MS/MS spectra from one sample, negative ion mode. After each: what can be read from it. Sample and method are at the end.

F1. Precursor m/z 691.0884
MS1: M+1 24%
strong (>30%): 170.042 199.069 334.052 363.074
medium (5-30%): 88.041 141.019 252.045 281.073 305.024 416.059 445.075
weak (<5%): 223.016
Fragments with one fitting formula: 88.041 C3H6NO2-. Formula candidates: C21H28N2O22P- 0.09. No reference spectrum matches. RT 5.5 min.

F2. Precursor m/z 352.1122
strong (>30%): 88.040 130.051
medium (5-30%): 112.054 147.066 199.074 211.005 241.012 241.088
Formula candidates: C16H19FN3O3S- 0.89. The first would be C16H20FN3O3S as [M-H]-. Under C16H19FN3O3S-: main product ions: 147.066 C7H12FS-, 130.051 C5H8NO3-, 88.040 C3H6NO2-. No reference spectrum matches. RT 5.5 min.

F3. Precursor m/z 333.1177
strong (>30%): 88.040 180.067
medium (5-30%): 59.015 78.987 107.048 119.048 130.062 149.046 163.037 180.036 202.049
Fragments with one fitting formula: 88.040 C3H6NO2-, 59.015 C2H3O2-. Formula: undetermined. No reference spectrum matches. RT 5.6 min.

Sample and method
Species: Homo sapiens
Mass spectrometer: ABI Sciex 6600 TripleTOF
Material: Cultured cells
Strain: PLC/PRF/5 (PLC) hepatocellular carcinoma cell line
Genotype: circLARP2 knockout
Sample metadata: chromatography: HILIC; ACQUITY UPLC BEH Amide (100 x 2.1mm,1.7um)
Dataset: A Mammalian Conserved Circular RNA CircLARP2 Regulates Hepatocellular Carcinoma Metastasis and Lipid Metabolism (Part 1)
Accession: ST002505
